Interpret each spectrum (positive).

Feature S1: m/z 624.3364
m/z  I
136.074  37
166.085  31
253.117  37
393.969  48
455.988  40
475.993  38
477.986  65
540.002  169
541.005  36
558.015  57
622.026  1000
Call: Tentative composition C32H50NO11+. This spectrum alone may not be enough to confirm it. Much of the strong signal is not assigned to this ion. RT = 325 s

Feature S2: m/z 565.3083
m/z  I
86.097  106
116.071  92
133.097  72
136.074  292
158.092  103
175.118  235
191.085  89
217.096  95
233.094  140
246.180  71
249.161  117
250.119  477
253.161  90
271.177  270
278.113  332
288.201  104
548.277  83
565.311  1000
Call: Tentative composition C25H41N8O7+. Likely class: Polypeptides. RT = 230 s.
Peak formulas, by exact mass: 86.097 C5H12N+; 116.071 C5H10NO2+; 133.097 C5H13N2O2+; 136.074 C6H8N4+•; 158.092 C6H12N3O2+; 191.085 C15H11+; 246.180 C11H24N3O3+; 250.119 C12H16N3O3+; 253.161 C7H21N6O4+; 271.177 C12H23N4O3+; 278.113 C13H16N3O4+; 565.311 precursor

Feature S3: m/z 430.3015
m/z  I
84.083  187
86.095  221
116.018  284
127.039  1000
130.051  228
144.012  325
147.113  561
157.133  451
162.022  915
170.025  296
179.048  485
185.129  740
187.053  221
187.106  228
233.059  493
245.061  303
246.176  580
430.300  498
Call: Fragments with one fitting formula: 127.039 C6H7O3+. RT = 154 s

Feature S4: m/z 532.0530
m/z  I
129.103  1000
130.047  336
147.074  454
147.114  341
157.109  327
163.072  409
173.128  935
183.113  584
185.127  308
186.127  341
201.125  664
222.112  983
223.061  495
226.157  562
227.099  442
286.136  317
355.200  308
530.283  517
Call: Not annotated. RT = 266 s

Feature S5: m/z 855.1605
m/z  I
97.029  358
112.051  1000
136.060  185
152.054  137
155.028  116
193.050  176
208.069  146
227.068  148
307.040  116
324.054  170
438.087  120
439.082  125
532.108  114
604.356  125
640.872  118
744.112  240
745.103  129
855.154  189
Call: Tentative composition C27H37N8O20P2+. RT = 213 s.
Possible structures for C27H36N8O20P2 [M+H]+ (probability): Nc1ccn(C2OC(COP(=O)(O)OC3C(COP(=O)(O)OC4C(CO)OC(n5ccc(=O)[nH]c5=O)C4O)OC(n4ccc(N)nc4=O)C3O)C(O)C2O)c(=O)n1, p=0.22; Nc1ccn(C2OC(COP(=O)(O)OC3C(COP(=O)(O)OC4C(CO)OC(n5ccc(N)nc5=O)C4O)OC(n4ccc(=O)[nH]c4=O)C3O)C(O)C2O)c(=O)n1, p=0.08; none of these, p=0.70
Peak formulas, by exact mass: 97.029 C5H5O2+; 112.051 C4H6N3O+; 136.060 C4H10NO4+; 855.154 precursor

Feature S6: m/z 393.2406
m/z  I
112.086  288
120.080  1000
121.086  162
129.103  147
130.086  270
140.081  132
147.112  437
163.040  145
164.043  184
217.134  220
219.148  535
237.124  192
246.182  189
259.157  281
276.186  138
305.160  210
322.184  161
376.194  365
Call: Fragments with one fitting formula: 147.112 C6H15N2O2+, 140.081 C6H10N3O+, 120.080 C8H10N+. RT = 120 s

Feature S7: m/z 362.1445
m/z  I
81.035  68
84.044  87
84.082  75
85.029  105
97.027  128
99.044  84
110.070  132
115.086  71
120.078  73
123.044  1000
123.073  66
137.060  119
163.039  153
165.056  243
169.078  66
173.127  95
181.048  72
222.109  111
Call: Tentative composition C15H24NO9+. RT = 245 s.
Peak formulas, by exact mass: 85.029 C4H5O2+; 99.044 C5H7O2+; 123.044 C7H7O2+; 137.060 C8H9O2+; 163.039 C9H7O3+

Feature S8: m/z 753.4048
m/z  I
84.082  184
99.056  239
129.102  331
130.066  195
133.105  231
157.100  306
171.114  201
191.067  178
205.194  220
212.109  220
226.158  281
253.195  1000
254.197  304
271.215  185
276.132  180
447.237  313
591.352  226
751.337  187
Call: Mass differences fit C6H10O5 to 591.352. Fragments with one fitting formula: 157.100 C12H13+, 130.066 C9H8N+, 99.056 C4H7N2O+. RT = 362 s

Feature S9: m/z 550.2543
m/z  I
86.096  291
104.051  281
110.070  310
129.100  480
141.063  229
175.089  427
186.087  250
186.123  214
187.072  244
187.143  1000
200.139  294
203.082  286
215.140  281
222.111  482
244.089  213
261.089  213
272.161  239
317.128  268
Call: Ion C22H40N5O9S+, likely [M+H]+ of C22H39N5O9S; structure open. A better scan would help confirm this. RT = 269 s.
Peak formulas, by exact mass: 86.096 C5H12N+; 110.070 C5H8N3+; 175.089 C7H15N2OS+; 186.087 C7H12N3O3+; 186.123 C8H16N3O2+; 187.072 C7H11N2O4+; 187.143 C9H19N2O2+; 200.139 C9H18N3O2+; 203.082 C11H11N2O2+; 215.140 C10H19N2O3+; 272.161 C12H22N3O4+

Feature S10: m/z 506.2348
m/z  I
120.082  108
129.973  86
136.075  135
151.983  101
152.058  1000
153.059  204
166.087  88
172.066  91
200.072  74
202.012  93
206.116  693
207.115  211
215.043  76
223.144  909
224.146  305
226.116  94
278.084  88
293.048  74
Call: Fragments with one fitting formula: 120.082 C8H10N+. RT = 85 s

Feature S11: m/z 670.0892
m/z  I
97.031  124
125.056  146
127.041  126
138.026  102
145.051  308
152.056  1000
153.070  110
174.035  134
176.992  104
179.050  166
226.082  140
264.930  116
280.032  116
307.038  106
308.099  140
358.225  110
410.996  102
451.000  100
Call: Ion C19H26N7O16P2+, likely [M+H]+ of C19H25N7O16P2; structure open. RT = 87 s.
Possible structures for C19H25N7O16P2 [M+H]+ (probability): Nc1nc2c(ncn2C2OC(CO)C(OP(=O)(O)OCC3OC(n4ccc(=O)[nH]c4=O)C(O)C3OP(=O)(O)O)C2O)c(=O)[nH]1, p=0.32; Nc1nc2c(ncn2C2OC(COP(=O)(O)O)C(O)C2OP(=O)(O)OCC2OC(n3ccc(=O)[nH]c3=O)C(O)C2O)c(=O)[nH]1, p=0.08; Nc1nc2c(ncn2C2OC(COP(=O)(O)O)C(OP(=O)(O)OCC3OC(n4ccc(=O)[nH]c4=O)C(O)C3O)C2O)c(=O)[nH]1, p=0.06; Nc1nc2c(ncn2C2OC(COP(=O)(O)OC3C(CO)OC(n4ccc(=O)[nH]c4=O)C3O)C(OP(=O)(O)O)C2O)c(=O)[nH]1, p=0.06; none of these, p=0.48

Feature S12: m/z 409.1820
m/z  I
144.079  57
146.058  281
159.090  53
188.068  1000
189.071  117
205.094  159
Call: Tentative composition C19H30NaO8+. This spectrum alone may not be enough to confirm it. RT = 178 s

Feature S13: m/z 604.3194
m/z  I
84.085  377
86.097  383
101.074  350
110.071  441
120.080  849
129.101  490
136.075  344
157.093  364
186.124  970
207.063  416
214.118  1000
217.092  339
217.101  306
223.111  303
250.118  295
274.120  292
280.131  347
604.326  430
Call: Fragments with one fitting formula: 120.080 C8H10N+, 110.071 C5H8N3+, 86.097 C5H12N+. RT = 287 s

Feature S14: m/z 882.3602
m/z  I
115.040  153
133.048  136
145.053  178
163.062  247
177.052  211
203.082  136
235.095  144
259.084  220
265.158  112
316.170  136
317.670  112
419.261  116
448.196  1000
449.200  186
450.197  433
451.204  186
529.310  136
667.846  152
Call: Tentative composition C38H60NO22+. RT = 244 s.
Peak formulas, by exact mass: 163.062 C9H9NO2+•; 235.095 C13H15O4+; 259.084 C14H13NO4+•; 265.158 C19H21O+; 316.170 C22H22NO+; 419.261 C21H39O8+; 448.196 C23H30NO8+; 450.197 C19H32NO11+

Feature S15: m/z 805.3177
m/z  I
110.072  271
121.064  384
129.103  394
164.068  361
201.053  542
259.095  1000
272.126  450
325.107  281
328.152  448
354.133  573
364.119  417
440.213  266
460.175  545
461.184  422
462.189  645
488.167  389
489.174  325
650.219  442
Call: No confident match or formula. RT = 337 s

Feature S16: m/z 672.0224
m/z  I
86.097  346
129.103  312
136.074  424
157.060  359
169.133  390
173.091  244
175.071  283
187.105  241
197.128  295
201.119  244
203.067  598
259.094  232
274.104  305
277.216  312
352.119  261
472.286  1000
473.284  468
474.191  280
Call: Fragments with one fitting formula: 157.060 C6H9N2O3+, 86.097 C5H12N+. RT = 314 s

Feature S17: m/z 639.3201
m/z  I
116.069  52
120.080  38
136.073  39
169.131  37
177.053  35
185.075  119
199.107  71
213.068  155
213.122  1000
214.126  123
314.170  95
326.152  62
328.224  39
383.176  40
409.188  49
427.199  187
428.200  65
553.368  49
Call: Formula candidates: C34H47N4O6S+ 0.10. RT = 281 s

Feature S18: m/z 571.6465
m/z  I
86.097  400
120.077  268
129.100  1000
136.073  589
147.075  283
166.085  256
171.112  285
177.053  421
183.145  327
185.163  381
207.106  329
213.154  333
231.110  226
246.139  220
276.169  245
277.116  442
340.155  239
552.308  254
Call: Fragments with one fitting formula: 86.097 C5H12N+. RT = 304 s

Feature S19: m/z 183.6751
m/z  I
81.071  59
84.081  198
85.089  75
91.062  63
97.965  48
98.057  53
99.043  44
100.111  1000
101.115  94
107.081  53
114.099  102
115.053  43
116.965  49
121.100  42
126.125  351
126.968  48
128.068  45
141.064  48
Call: Not annotated. RT = 297 s

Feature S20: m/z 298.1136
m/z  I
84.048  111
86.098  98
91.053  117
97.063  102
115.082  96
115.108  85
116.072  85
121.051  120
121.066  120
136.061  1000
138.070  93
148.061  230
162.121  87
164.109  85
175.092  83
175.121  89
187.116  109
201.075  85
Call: Tentative composition C11H16N5O5+. This spectrum alone may not be enough to confirm it. RT = 202 s.
Peak formulas, by exact mass: 121.051 C5H5N4+; 136.061 C5H6N5+

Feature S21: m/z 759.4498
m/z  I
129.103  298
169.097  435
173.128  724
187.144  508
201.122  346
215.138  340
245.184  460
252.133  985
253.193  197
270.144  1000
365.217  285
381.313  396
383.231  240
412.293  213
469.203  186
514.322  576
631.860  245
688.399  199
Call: Unknown. RT = 351 s

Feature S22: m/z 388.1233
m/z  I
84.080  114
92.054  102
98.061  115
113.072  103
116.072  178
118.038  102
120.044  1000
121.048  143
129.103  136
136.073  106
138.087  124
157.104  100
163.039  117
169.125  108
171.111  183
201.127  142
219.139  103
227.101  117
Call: Tentative composition C16H22NO10+. RT = 224 s.
Peak formulas, by exact mass: 84.080 C5H10N+; 98.061 C5H8NO+; 120.044 C7H6NO+; 163.039 C9H7O3+; 201.127 C14H17O+; 219.139 C14H19O2+

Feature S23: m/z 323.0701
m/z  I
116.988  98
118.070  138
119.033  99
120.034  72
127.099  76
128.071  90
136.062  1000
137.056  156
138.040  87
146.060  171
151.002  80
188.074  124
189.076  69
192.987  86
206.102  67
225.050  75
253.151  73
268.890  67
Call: Fragments with one fitting formula: 128.071 C6H10NO2+. RT = 184 s

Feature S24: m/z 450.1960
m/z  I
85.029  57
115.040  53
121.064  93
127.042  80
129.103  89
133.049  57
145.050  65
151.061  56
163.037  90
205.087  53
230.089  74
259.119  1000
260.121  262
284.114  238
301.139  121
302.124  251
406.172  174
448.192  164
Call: Fragments with one fitting formula: 85.029 C4H5O2+. RT = 246 s

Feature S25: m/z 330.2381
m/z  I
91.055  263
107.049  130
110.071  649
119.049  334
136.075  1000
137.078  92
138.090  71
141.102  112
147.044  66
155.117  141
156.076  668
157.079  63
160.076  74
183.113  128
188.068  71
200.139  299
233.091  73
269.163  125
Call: Formula candidates: C16H32N3O4+ 0.30. Fragments with one fitting formula: 91.055 C7H7+. RT = 271 s

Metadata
Source: Solanum tuberosum
MS platform: maXis Impact
Study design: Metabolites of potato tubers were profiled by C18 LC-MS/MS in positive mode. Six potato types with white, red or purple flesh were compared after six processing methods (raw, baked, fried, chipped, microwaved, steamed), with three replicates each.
This injection: flesh color: White; method: C18 reversed-phase, positive polarity, maXis Impact; strain: Russet Burbank; material: potato tuber; treatment: Steamed
Title: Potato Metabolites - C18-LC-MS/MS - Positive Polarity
Keywords: Potato metabolites
